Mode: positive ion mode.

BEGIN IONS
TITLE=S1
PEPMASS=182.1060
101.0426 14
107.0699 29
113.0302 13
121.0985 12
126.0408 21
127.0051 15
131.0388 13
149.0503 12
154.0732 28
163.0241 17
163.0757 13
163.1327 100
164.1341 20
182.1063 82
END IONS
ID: No confident formula. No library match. Retention time: 2.8 min.

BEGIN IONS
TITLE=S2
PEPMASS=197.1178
105.0703 19 C8H9+
107.0855 15 C8H11+
108.0877 4
131.0862 4 C10H11+
133.1014 41 C10H13+
134.1037 8
135.1166 30 C10H15+
146.0712 4
151.1120 6 C10H15O+
152.1157 5
161.0960 17 C11H13O+
179.1070 100 C11H15O2+
180.1100 13
197.1177 89 C11H17O3+ precursor
END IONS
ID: [M+H]+ of C11H16O3, probably Loliolide, CC1(C)CC(O)CC2(C)OC(=O)C=C12. Class: Benzofurans. Retention time: 2.8 min.
Possible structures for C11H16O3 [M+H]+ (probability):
  Loliolide, CC1(C)CC(O)CC2(C)OC(=O)C=C12 (0.82)
  other (0.18)

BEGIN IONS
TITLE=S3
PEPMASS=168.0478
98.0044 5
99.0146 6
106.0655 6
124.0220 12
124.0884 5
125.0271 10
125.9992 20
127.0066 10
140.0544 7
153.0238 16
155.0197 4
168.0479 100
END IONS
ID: Ion formula probably C8H10NOS+. This scan alone may not settle the call. Retention time: 2.9 min.

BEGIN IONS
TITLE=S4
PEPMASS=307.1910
107.0850 5 C8H11+
109.0640 9 C7H9O+
109.1014 100 C8H13+
110.1042 10
127.1127 11 C8H15O+
137.0585 11
151.0750 10 C9H11O2+
153.0929 6
155.1060 4 C9H15O2+
233.1182 8 C14H17O3+
271.1693 11 C18H23O2+
289.1802 26 C18H25O3+
290.1836 4
307.1896 22 C18H27O4+ precursor
END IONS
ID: The ion is C18H27O4+. This scan alone may not settle the call. Retention time: 3.0 min.

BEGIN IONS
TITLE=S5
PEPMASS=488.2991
241.0999 2
295.2038 2 C19H28NaO+
329.1681 6
412.2818 3
413.2680 10
414.2867 3 C22H40NO6+
431.2998 3
468.3193 3
470.2850 10 C26H41NNaO5+
471.2917 5
485.2399 7
486.2418 5
488.3006 100 C26H43NNaO6+ precursor
END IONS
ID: Likely glycocholic acid, CC(CCC(=O)NCC(=O)O)C1CCC2C3C(O)CC4CC(O)CCC4(C)C3CC(O)C12C or a close isomer (C26H43NO6, [M+Na]+). Class: Steroids and steroid derivatives. Retention time: 3.0 min.

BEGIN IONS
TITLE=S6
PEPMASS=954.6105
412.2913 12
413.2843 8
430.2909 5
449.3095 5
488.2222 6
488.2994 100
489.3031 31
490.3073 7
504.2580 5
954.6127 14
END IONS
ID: The ion is C52H86N2NaO12+. The selected precursor is its M+1 isotope peak. Retention time: 3.1 min.

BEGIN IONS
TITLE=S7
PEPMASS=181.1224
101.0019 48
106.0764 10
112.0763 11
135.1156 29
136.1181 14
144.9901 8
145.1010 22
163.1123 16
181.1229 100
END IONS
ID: The ion is C11H17O2+. This scan alone may not settle the call. Retention time: 3.3 min.

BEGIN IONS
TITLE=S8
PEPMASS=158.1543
102.0908 17 C5H12NO+
103.0945 2
106.9998 2
116.0084 3
137.0034 1
146.0056 3
158.1544 100 C9H20NO+ precursor
END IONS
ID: Ion C9H20NO+, likely [M+H]+ of C9H19NO; structure open. This scan alone may not settle the call. Retention time: 3.3 min.

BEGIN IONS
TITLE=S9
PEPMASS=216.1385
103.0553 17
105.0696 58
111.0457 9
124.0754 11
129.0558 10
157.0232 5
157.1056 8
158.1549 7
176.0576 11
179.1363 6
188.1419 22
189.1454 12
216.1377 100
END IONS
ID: Ion formula probably C14H18NO+. This ion alone may not settle the call. Retention time: 3.3 min.

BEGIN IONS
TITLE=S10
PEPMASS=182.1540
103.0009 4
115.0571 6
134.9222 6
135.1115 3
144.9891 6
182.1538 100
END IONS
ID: Ion formula probably C11H20NO+. Retention time: 3.3 min.

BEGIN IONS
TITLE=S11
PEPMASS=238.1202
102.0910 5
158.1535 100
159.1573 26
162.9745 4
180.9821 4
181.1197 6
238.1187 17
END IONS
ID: The ion is C14H17NNaO+. This ion alone may not settle the call. Much of the strong signal is not assigned to this ion. Retention time: 3.3 min.

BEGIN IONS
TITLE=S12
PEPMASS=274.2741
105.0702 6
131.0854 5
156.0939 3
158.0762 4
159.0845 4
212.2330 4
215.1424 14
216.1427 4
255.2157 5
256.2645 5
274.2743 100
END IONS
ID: Ion formula probably C16H36NO2+. Retention time: 3.3 min.

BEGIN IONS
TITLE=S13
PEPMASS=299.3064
100.1115 28 C6H14N+
142.1586 91 C9H20N+
143.1619 10
149.0594 4
296.9499 3
299.3062 100 C18H39N2O+ precursor
END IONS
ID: Tentatively N,N-dibutyl-2-(dibutylamino)acetamide, CCCCN(CCCC)CC(=O)N(CCCC)CCCC (C18H38N2O, [M+H]+). Class: Carboxylic acids and derivatives. Retention time: 3.3 min.
Possible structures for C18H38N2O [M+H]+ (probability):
  N,N-dibutyl-2-(dibutylamino)acetamide, CCCCN(CCCC)CC(=O)N(CCCC)CCCC (0.54)
  other (0.46)

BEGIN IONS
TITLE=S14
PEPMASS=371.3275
109.0999 5
268.2635 100 C17H34NO+
269.2652 11
END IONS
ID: Ion formula probably C21H43N2O3+. Retention time: 3.8 min.

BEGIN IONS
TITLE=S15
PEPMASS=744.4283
179.1057 7 C11H15O2+
271.0651 5 C7H12N4NaO6+
281.1418 5
330.1805 6
415.2054 8
437.1934 100
438.1981 25
439.1974 7
744.4292 39 C40H59N5NaO7+ precursor
END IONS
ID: Ion formula probably C40H59N5NaO7+. This ion alone may not settle the call. Retention time: 3.8 min.

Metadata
Organism: Cyanobacteria
MS platform: maXis
Project: Cyanobacteria Plate 32 33 34
